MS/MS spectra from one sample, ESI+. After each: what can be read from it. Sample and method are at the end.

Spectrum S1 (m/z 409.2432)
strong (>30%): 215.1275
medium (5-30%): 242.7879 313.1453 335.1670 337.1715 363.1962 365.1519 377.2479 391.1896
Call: Best ion formula, uncertain: C19H37O9+. This ion alone may not settle the call. RT 336 s.

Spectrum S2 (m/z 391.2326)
strong (>30%): 215.1273 [C11H19O4+] 259.1534 [C13H23O5+]
medium (5-30%): 89.0593 [C4H9O2+] 125.0956 [C8H13O+] 197.1169 [C11H17O3+] 216.1306 260.1567 303.1796 [C15H27O6+ (loss of C4H8O2)]
weak (<5%): 97.1007 [C7H13+] 99.0437 189.1119 241.1427 [C13H21O4+] 304.1825 347.2063
Call: Ion C19H35O8+, likely [M+H]+ of C19H34O8; structure open. RT 336 s.
Candidates for C19H34O8 [M+H]+, with the chance of each: O=C1CCCCCCCC(=O)OCCOCCOCCOCCOCCO1 (in silico), p=0.19; not listed, p=0.81

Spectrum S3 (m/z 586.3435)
strong (>30%): 89.0593 [C4H9O2+] 133.0855
medium (5-30%): 87.0436 [C4H7O2+] 107.0698 [C4H11O3+] 131.0699 [C6H11O3+] 177.1117 [C8H17O4+] 199.0958 [C10H15O4+] 199.1322 [C11H19O3+] 215.1264 [C11H19O4+] 243.1221 [C12H19O5+]
weak (<5%): 130.0859 155.1063 167.0699 171.1017 [C9H15O3+]
Call: Ion C26H52NO13+, likely [M+NH4]+ of C26H48O13; structure open. RT 341 s.

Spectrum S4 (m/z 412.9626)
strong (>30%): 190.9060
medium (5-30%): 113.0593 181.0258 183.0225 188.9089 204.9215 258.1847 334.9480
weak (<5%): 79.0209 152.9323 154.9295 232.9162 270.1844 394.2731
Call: Likely inorganic or metal-containing ion. RT 343 s.

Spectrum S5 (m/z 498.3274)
strong (>30%): 215.1273 [C11H19O4+]
medium (5-30%): 89.0592 [C4H9O2+] 133.0856 259.1534 [C13H23O5+] 303.1797 347.2051 435.2582 [C21H39O9+ (loss of C2H9NO)]
weak (<5%): 87.0437 177.1118 [C8H17O4+] 199.0960 216.1303 283.1741 391.2301
Call: Ion C23H48NO10+, likely [M+NH4]+ of C23H44O10; structure open. RT 345 s.

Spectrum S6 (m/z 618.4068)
strong (>30%): 89.0593 [C4H9O2+] 115.0749 [C6H11O2+] 133.0856 157.0850 [C8H13O3+] 187.1322 [C10H19O3+]
medium (5-30%): 75.8766 87.0437 [C4H7O2+] 139.0750 [C8H11O2+] 169.1215 [C10H17O2+] 177.1118 [C8H17O4+] 215.0902 [C10H15O5+] 330.7686 416.3267 461.7248
Call: Ion C28H60NO13+, likely [M+NH4]+ of C28H56O13; structure open. A better scan would help confirm this. RT 346 s.
Candidates for C28H56O13 [M+NH4]+, with the chance of each: O=C(CCCCCCCO)OCCOCCOCCOCCOCCOCCOCCOCCOCCOCCO (in silico), p=0.13; CCCCCC(O)CC(=O)OCCOCCOCCOCCOCCOCCOCCOCCOCCOCCO (in silico), p=0.03; not listed, p=0.84

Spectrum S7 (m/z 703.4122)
strong (>30%): 201.1118 [C10H17O4+]
medium (5-30%): 89.0592 [C4H9O2+] 133.0854 183.1008 [C10H15O3+] 227.1264 [C12H19O4+] 245.1374 [C12H21O5+] 289.1642 [C14H25O6+] 393.2083 437.2332
weak (<5%): 87.0438 [C4H7O2+] 107.0697 232.9708 333.1881 431.2271
Call: Ion C32H63O16+, likely [M+H]+ of C32H62O16; structure open. RT 348 s.
Candidates for C32H62O16 [M+H]+, with the chance of each: O=C(CCCCCCC(=O)OCCOCCOCCOCCOCCOCCO)OCCOCCOCCOCCOCCOCCO (in silico), p=0.14; O=C(O)CCCCCCC(=O)OCCOCCOCCOCCOCCOCCOCCOCCOCCOCCOCCOCCO (in silico), p=0.06; not listed, p=0.80

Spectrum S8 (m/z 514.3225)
strong (>30%): 215.1271 [C11H19O4+]
medium (5-30%): 89.0592 [C4H9O2+] 133.0854 259.1532 [C13H23O5+] 303.1793
weak (<5%): 347.2052
Call: Ion C23H48NO11+, likely [M+NH4]+ of C23H44O11; structure open. RT 351 s.
Candidates for C23H44O11 [M+NH4]+, with the chance of each: O=C(O)CCCCCCCC(=O)OCCOCCOCCOCCOCCOCCOCCO (in silico), p=0.15; O=C(CCCCCCCC(=O)OCCOCCOCCOCCO)OCCOCCOCCO (in silico), p=0.07; not listed, p=0.78

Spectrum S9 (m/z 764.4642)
strong (>30%): 201.1114 [C10H17O4+]
medium (5-30%): 89.0592 [C4H9O2+] 133.0854 227.1268 [C12H19O4+] 245.1375 [C12H21O5+] 289.1636 [C14H25O6+] 333.1892 [C16H29O7+]
weak (<5%): 87.0435 175.0955 177.1118 183.1011 [C10H15O3+] 271.1538
Call: Ion C34H70NO17+, likely [M+NH4]+ of C34H66O17; structure open. RT 352 s.
Candidates for C34H66O17 [M+NH4]+, with the chance of each: O=C(O)CCCCCCC(=O)OCCOCCOCCOCCOCCOCCOCCOCCOCCOCCOCCOCCOCCO (in silico), p=0.15; not listed, p=0.85

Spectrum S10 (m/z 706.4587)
strong (>30%): 169.1217 [C10H17O2+] 187.1322 [C10H19O3+]
medium (5-30%): 89.0592 [C4H9O2+] 133.0854 187.0965 [C9H15O4+]
weak (<5%): 87.0436 107.0700 125.0956 [C8H13O+] 177.1115 [C8H17O4+] 231.1581
Call: Ion C32H68NO15+, likely [M+NH4]+ of C32H64O15; structure open. Likely class: Fatty Acyls. RT 354 s.
Candidates for C32H64O15 [M+NH4]+, with the chance of each: O=C(CCCCCCCO)OCCOCCOCCOCCOCCOCCOCCOCCOCCOCCOCCOCCO (in silico), p=0.19; not listed, p=0.81

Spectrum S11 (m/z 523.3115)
strong (>30%): 215.1269 [C11H19O4+] 259.1531 [C13H23O5+]
medium (5-30%): 89.0592 [C4H9O2+] 125.0954 [C8H13O+] 133.0853 197.1166 [C11H17O3+] 241.1426 [C13H21O4+] 285.1683 [C15H25O5+] 303.1790 [C15H27O6+]
weak (<5%): 97.1007 99.0435 133.1002 189.1116 347.2042
Call: Best ion formula, uncertain: C25H47O11+. This ion alone may not settle the call. RT 357 s.

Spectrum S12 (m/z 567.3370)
strong (>30%): 215.1269 [C11H19O4+] 259.1526 [C13H23O5+]
medium (5-30%): 89.0591 [C4H9O2+] 99.0433 [C5H7O2+] 125.0954 [C8H13O+] 133.0852 197.1170 [C11H17O3+] 241.1424 [C13H21O4+] 285.1678 [C15H25O5+] 303.1789 [C15H27O6+]
weak (<5%): 149.0158 189.1107 [C9H17O4+] 218.1881 540.8644
Call: Ion C27H51O12+, likely [M+H]+ of C27H50O12; structure open. RT 362 s.

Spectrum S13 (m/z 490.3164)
strong (>30%): 110.0959 [C7H12N+] 472.3044 [C28H42NO5+ (loss of H2O)] 490.3150 [precursor]
medium (5-30%): 111.0992 416.3148 [C26H42NO3+ (loss of C2H2O3)] 417.3182 473.3077
weak (<5%): 332.2569 454.2942 [C28H40NO4+ (loss of 2 H2O)] 462.3201 [C27H44NO5+ (loss of CO)] 463.3232 474.3107
Call: Best ion formula, uncertain: C28H44NO6+. RT 363 s.
Candidates for C28H43NO6 [M+H]+, with the chance of each: Borrelidin, CC1CC(C)CC(C)C(O)C(C#N)=CC=CCC(C2CCCC2C(=O)O)OC(=O)CC(O)C(C)C1, p=0.18; not listed, p=0.82

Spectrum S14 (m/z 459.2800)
strong (>30%): 89.0592 [C4H9O2+] 133.0854
medium (5-30%): 87.0435 [C4H7O2+] 107.0697 [C4H11O3+] 177.1116 [C8H17O4+]
weak (<5%): 130.0856 131.0696
Call: [M+H]+ of C20H42O11; probably decaethylene glycol, OCCOCCOCCOCCOCCOCCOCCOCCOCCOCCO or a near isomer. Likely class: Organooxygen compounds. RT 363 s.
Candidates for C20H42O11 [M+H]+, with the chance of each: decaethylene glycol, OCCOCCOCCOCCOCCOCCOCCOCCOCCOCCO, p=0.46; not listed, p=0.54

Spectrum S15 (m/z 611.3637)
strong (>30%): 215.1270 [C11H19O4+] 259.1531 [C13H23O5+]
medium (5-30%): 89.0592 [C4H9O2+] 125.0957 [C8H13O+] 133.0854 197.1165 [C11H17O3+] 241.1431 [C13H21O4+] 285.1683 [C15H25O5+] 303.1791 [C15H27O6+]
weak (<5%): 87.0431 97.1001 99.0432 [C5H7O2+] 151.1111 347.2025
Call: Best ion formula, uncertain: C29H55O13+. RT 366 s.

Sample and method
Source given for the study: environmental samples
Instrument: LTQ Orbitrap Elite
Material: seawater or river water
Latitude and longitude as deposited: 32.58 N, 117.13 W
Setting: surf zone
Extract: PPL solid-phase extraction
Method: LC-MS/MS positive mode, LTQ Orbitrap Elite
Site: Imperial Beach
Dataset: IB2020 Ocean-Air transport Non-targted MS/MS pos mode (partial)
